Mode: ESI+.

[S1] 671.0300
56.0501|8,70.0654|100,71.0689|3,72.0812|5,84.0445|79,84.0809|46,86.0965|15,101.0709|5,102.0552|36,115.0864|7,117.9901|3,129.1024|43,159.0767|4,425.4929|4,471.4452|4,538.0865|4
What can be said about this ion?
Fragments with one fitting formula: 129.1024 C6H13N2O+, 115.0864 C5H11N2O+, 102.0552 C4H8NO2+, 101.0709 C4H9N2O+, 86.0965 C5H12N+, 84.0809 C5H10N+, 84.0445 C4H6NO+, 72.0812 C4H10N+, 70.0654 C4H8N+, 56.0501 C3H6N+. Possible markers: 86.0965 (leucine or isoleucine immonium), 84.0809 (lysine or pipecolate immonium), 84.0445 (glutamate or glutamine fragment). RT = 3.1 min

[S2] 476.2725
70.0654|37 = C4H8N+,71.0689|5,86.0965|100 = C5H12N+,143.1181|51 = C7H15N2O+,171.1129|46 = C8H15N2O2+,173.1288|51 = C8H17N2O2+,201.1239|39 = C9H17N2O3+,219.1346|9 = C9H19N2O4+,240.1337|45 = C11H18N3O3+,258.1436|21,292.9594|7,325.2234|9,353.2168|7 = C16H33O8+ loss of C4H5N5,458.2591|6,472.2217|6
Annotation?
Ion C20H38N5O8+, likely [M+H]+ of C20H37N5O8; structure open. RT = 2.5 min

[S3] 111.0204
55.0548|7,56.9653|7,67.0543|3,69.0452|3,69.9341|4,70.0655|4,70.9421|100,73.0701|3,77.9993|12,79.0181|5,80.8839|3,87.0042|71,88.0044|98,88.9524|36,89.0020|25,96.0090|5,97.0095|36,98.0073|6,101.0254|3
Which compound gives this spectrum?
No confident match or formula. RT = 4.1 min

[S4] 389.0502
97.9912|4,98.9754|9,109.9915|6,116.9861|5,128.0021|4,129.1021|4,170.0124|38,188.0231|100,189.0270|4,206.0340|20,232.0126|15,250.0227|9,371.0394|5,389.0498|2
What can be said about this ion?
Formula candidates: C16H13ClF3N2O4+ (100% of fragment height). RT = 0.3 min

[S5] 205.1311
84.9598|16,102.9831|2,148.8987|2,178.1201|71 = C9H17NNaO+ loss of HCN,179.1231|3,200.9664|3,205.1313|100 = precursor
Best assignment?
Composition C10H18N2NaO+; not identified further. A better scan would help confirm this. RT = 3.4 min

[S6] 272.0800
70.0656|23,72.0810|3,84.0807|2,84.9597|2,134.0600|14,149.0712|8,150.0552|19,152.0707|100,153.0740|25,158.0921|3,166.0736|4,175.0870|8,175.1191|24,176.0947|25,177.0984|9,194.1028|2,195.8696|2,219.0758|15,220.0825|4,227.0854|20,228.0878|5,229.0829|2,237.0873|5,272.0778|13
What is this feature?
Fragments with one fitting formula: 152.0707 C8H10NO2+, 70.0656 C4H8N+. Possible markers: 70.0656 (proline immonium). RT = 0.4 min

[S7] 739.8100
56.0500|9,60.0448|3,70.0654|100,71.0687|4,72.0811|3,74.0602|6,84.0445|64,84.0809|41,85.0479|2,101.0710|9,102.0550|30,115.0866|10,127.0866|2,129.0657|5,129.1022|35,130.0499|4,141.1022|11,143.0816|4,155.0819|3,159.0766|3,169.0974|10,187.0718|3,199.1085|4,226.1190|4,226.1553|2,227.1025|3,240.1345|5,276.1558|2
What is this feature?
Fragments with one fitting formula: 169.0974 C8H13N2O2+, 141.1022 C7H13N2O+, 129.1022 C6H13N2O+, 115.0866 C5H11N2O+, 102.0550 C4H8NO2+, 101.0710 C4H9N2O+, 84.0809 C5H10N+, 84.0445 C4H6NO+, 74.0602 C3H8NO+, 70.0654 C4H8N+, 56.0500 C3H6N+. Possible markers: 84.0809 (lysine or pipecolate immonium), 84.0445 (glutamate or glutamine fragment), 70.0654 (proline immonium). RT = 3.0 min

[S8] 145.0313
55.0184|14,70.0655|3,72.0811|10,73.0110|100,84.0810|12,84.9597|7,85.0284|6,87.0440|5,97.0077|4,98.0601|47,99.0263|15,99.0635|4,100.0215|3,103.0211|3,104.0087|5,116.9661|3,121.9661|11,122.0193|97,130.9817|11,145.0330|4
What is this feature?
Losses from the precursor: CH2O2 to 99.0263. Fragments with one fitting formula: 85.0284 C4H5O2+, 55.0184 C3H3O+. RT = 0.4 min

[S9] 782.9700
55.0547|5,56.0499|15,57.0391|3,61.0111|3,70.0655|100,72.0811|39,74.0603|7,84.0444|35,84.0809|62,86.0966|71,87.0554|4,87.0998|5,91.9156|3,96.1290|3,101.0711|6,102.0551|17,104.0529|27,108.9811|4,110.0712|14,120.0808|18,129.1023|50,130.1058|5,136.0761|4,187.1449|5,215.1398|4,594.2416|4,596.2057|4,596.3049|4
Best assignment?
Fragments with one fitting formula: 129.1023 C6H13N2O+, 120.0808 C8H10N+, 110.0712 C5H8N3+, 102.0551 C4H8NO2+, 101.0711 C4H9N2O+, 86.0966 C5H12N+, 84.0809 C5H10N+, 84.0444 C4H6NO+, 74.0603 C3H8NO+, 72.0811 C4H10N+, 70.0655 C4H8N+, 56.0499 C3H6N+. Possible markers: 120.0808 (phenylalanine immonium), 86.0966 (leucine or isoleucine immonium), 84.0809 (lysine or pipecolate immonium). RT = 3.7 min

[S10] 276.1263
67.0546|7 = C5H7+,76.0219|11 = C2H6NS+,86.0059|11 = C3H4NS+ loss of C9H18O4,93.0702|17 = C7H9+ loss of C5H13NO4S,97.0105|23 = C5H5S+ loss of C7H17NO4,122.1417|7,131.9895|7,132.0114|42 = C4H6NO2S+ loss of C8H16O2,135.0807|8 = C9H11O+ loss of C3H11NO3S,137.0967|11 = C9H13O+ loss of C3H9NO3S,154.1229|30 = C9H16NO+ loss of C3H6O3S,172.1334|9 = C9H18NO2+ loss of C3H4O2S,212.1101|57 = C11H18NOS+ loss of CH2O2 + H2O,230.1205|33 = C11H20NO2S+ loss of CH2O2,258.1164|31 = C12H20NO3S+ loss of H2O,276.1257|100 = precursor
Identity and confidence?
[M+H]+ of C12H21NO4S; best candidate, uncertain: 2-(7-carboxyheptyl)-1,3-thiazolidine-4-carboxylic acid, O=C(O)CCCCCCCC1NC(C(=O)O)CS1. RT = 2.8 min.
Ranked candidates for C12H21NO4S [M+H]+: 0.52 2-(7-carboxyheptyl)-1,3-thiazolidine-4-carboxylic acid, O=C(O)CCCCCCCC1NC(C(=O)O)CS1 | 0.48 something else

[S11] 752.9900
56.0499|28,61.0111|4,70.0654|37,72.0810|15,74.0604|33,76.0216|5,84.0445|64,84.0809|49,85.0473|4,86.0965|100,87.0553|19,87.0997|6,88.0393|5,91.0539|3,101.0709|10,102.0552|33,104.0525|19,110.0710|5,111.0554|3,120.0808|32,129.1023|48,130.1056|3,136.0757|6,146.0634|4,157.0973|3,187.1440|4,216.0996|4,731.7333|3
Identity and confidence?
Fragments with one fitting formula: 136.0757 C8H10NO+, 129.1023 C6H13N2O+, 120.0808 C8H10N+, 110.0710 C5H8N3+, 102.0552 C4H8NO2+, 101.0709 C4H9N2O+, 88.0393 C3H6NO2+, 87.0553 C3H7N2O+, 86.0965 C5H12N+, 84.0809 C5H10N+, 84.0445 C4H6NO+, 74.0604 C3H8NO+, 72.0810 C4H10N+, 70.0654 C4H8N+, 56.0499 C3H6N+. Possible markers: 120.0808 (phenylalanine immonium), 86.0965 (leucine or isoleucine immonium), 84.0809 (lysine or pipecolate immonium). RT = 4.1 min

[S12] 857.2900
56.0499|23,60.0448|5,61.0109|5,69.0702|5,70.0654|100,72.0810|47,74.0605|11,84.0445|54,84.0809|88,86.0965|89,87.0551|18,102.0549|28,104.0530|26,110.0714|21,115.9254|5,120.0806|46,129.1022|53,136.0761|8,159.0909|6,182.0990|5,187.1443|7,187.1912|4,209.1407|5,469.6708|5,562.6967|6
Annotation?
Fragments with one fitting formula: 136.0761 C8H10NO+, 129.1022 C6H13N2O+, 120.0806 C8H10N+, 110.0714 C5H8N3+, 102.0549 C4H8NO2+, 87.0551 C3H7N2O+, 86.0965 C5H12N+, 84.0809 C5H10N+, 84.0445 C4H6NO+, 74.0605 C3H8NO+, 72.0810 C4H10N+, 70.0654 C4H8N+, 56.0499 C3H6N+. Possible markers: 120.0806 (phenylalanine immonium), 110.0714 (histidine immonium), 86.0965 (leucine or isoleucine immonium). RT = 4.2 min

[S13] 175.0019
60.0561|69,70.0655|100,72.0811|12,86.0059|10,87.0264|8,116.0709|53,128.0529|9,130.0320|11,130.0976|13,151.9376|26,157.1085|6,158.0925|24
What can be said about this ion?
No annotation. RT = 0.6 min

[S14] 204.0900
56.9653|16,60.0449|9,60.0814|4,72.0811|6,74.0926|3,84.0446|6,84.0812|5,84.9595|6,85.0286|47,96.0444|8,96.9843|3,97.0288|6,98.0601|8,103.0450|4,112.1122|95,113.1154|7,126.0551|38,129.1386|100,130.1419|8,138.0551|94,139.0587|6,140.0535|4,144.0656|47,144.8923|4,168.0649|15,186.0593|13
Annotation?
Fragments with one fitting formula: 138.0551 C7H8NO2+, 112.1122 C7H14N+, 98.0601 C5H8NO+, 96.0444 C5H6NO+, 84.0446 C4H6NO+, 72.0811 C4H10N+, 60.0449 C2H6NO+. RT = 0.5 min

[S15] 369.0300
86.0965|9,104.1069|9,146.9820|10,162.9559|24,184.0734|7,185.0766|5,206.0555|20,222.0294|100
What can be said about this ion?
Fragments with one fitting formula: 104.1069 C5H14NO+, 86.0965 C5H12N+. RT = 0.3 min

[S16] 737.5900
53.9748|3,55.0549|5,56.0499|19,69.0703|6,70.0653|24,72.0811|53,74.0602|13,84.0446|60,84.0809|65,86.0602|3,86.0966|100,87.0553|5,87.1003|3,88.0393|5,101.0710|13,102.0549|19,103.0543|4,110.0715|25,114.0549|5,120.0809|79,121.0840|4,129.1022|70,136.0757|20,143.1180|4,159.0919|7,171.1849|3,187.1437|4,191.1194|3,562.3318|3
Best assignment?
Formula candidates: C39H81N2O10+ (95% of fragment height). Fragments with one fitting formula: 159.0919 C10H11N2+, 136.0757 C8H10NO+, 129.1022 C6H13N2O+, 120.0809 C8H10N+, 114.0549 C5H8NO2+, 110.0715 C5H8N3+, 102.0549 C4H8NO2+, 101.0710 C4H9N2O+, 88.0393 C3H6NO2+, 86.0966 C5H12N+, 84.0809 C5H10N+, 84.0446 C4H6NO+, 74.0602 C3H8NO+, 72.0811 C4H10N+, 70.0653 C4H8N+, 69.0703 C5H9+, 56.0499 C3H6N+, 55.0549 C4H7+. Possible markers: 136.0757 (tyrosine immonium), 120.0809 (phenylalanine immonium), 110.0715 (histidine immonium). RT = 4.2 min

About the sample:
Organism: Mus musculus
MS platform: Q Exactive
Preparation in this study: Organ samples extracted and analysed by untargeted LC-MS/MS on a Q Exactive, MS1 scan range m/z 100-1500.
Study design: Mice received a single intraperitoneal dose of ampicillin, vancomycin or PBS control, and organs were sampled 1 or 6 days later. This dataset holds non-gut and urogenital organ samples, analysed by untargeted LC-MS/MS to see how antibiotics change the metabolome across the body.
Material: brain
Sex: female
Dataset: ABX 3D Mouse Plates 22-28
Keywords: 3DMouse
